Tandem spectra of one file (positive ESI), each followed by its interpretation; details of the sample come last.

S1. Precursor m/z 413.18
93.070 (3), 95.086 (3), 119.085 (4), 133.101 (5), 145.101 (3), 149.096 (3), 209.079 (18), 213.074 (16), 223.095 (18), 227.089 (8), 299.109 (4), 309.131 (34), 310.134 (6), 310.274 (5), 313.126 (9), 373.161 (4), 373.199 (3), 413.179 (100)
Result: By mass alone: 145.101 C11H13+, 133.101 C10H13+, 119.085 C9H11+, 95.086 C7H11+, 93.070 C7H9+. RT = 8.2 min

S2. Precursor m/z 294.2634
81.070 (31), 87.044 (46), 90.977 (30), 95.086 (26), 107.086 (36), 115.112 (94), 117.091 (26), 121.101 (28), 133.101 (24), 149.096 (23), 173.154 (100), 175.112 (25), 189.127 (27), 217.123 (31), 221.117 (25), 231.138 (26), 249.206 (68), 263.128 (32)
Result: By mass alone: 87.044 C4H7O2+, 81.070 C6H9+. RT = 8.3 min

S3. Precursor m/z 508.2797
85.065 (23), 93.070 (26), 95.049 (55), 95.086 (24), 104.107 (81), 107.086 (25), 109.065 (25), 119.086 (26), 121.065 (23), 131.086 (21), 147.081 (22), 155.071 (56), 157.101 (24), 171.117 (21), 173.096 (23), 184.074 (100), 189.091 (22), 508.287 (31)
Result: By mass alone: 171.117 C13H15+, 131.086 C10H11+, 119.086 C9H11+, 107.086 C8H11+, 104.107 C5H14NO+, 95.086 C7H11+, 93.070 C7H9+. RT = 8.3 min

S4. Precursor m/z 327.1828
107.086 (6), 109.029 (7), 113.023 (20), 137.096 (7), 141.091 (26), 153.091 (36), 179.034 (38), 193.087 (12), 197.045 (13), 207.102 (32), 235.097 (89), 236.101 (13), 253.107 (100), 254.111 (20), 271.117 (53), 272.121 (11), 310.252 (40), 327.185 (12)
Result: By mass alone: 113.023 C5H5O3+, 107.086 C8H11+. RT = 8.4 min

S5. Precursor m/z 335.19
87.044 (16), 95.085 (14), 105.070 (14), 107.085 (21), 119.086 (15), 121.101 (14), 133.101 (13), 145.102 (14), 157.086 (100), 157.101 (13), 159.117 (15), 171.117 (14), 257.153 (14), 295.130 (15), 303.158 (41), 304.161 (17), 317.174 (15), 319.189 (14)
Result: By mass alone: 159.117 C12H15+, 157.101 C12H13+, 145.102 C11H13+, 133.101 C10H13+, 121.101 C9H13+, 119.086 C9H11+, 107.085 C8H11+, 105.070 C8H9+, 95.085 C7H11+, 87.044 C4H7O2+. RT = 8.4 min

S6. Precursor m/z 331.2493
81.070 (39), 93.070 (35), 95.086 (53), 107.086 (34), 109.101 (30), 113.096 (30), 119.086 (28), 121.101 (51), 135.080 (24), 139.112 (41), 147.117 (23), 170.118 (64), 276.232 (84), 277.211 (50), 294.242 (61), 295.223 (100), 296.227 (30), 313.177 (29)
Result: By mass alone: 121.101 C9H13+, 119.086 C9H11+, 109.101 C8H13+, 107.086 C8H11+, 95.086 C7H11+, 93.070 C7H9+, 81.070 C6H9+. RT = 8.1 min

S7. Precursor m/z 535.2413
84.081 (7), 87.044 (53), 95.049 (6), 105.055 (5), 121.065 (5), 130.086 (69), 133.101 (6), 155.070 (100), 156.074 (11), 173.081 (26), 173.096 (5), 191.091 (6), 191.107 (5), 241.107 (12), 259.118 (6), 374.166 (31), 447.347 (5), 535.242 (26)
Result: By mass alone: 133.101 C10H13+, 87.044 C4H7O2+, 84.081 C5H10N+. RT = 8.1 min

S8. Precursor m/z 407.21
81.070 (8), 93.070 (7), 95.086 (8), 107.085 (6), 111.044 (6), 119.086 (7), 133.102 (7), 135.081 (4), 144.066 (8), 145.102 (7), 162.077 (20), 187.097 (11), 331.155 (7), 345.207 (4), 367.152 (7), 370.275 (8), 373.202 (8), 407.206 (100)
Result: By mass alone: 145.102 C11H13+, 144.066 C6H10NO3+, 133.102 C10H13+, 119.086 C9H11+, 107.085 C8H11+, 95.086 C7H11+, 93.070 C7H9+, 81.070 C6H9+. RT = 8.4 min

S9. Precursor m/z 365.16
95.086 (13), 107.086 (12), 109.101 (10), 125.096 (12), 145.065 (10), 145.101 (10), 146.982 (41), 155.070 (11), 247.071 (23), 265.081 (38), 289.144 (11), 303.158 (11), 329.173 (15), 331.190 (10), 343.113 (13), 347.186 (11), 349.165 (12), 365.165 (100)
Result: By mass alone: 145.101 C11H13+, 109.101 C8H13+, 107.086 C8H11+, 95.086 C7H11+. RT = 8.2 min

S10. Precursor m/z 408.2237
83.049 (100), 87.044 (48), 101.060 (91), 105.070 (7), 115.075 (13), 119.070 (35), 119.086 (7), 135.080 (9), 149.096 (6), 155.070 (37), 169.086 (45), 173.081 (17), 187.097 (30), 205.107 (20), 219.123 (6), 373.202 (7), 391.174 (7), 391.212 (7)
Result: By mass alone: 119.086 C9H11+, 119.070 C5H11O3+, 105.070 C8H9+, 87.044 C4H7O2+. RT = 8.2 min

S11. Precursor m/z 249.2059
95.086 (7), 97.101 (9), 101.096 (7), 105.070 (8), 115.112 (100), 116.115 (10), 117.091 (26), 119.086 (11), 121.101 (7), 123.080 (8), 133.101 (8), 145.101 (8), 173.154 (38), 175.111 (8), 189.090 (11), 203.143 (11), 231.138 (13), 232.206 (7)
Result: No annotation. RT = 8.3 min

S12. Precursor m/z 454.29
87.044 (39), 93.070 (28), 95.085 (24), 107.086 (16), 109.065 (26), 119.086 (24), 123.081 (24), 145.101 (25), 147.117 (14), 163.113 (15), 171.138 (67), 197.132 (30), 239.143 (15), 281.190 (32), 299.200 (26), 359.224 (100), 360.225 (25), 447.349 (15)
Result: By mass alone: 163.113 C11H15O+, 147.117 C11H15+, 145.101 C11H13+, 119.086 C9H11+, 107.086 C8H11+, 95.085 C7H11+, 93.070 C7H9+, 87.044 C4H7O2+. RT = 8.3 min

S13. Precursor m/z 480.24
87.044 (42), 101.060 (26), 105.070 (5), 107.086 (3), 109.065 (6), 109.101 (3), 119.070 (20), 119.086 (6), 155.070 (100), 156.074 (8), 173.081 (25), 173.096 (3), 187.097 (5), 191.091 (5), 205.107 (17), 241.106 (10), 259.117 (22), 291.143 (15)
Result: By mass alone: 119.086 C9H11+, 119.070 C5H11O3+, 105.070 C8H9+, 87.044 C4H7O2+. RT = 8.4 min

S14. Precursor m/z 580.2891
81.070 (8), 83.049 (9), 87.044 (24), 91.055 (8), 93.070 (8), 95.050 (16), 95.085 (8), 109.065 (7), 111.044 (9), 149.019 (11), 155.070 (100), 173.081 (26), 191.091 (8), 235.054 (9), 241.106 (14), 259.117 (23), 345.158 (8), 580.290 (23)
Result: By mass alone: 95.085 C7H11+, 93.070 C7H9+, 91.055 C7H7+, 87.044 C4H7O2+, 81.070 C6H9+. RT = 8.0 min

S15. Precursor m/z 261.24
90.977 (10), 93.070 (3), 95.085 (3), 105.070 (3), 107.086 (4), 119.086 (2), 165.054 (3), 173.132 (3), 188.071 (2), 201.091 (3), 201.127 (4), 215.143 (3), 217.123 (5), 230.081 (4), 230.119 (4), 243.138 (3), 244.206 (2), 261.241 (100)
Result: Not annotated. RT = 8.4 min

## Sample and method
Source given for the study: environmental samples
Instrument: Q Exactive
Preparation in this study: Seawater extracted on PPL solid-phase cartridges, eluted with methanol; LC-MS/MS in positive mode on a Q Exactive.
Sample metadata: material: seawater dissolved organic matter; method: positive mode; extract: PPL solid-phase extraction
Title: Marine DOM Hawaii K-Bay Survey
Tags: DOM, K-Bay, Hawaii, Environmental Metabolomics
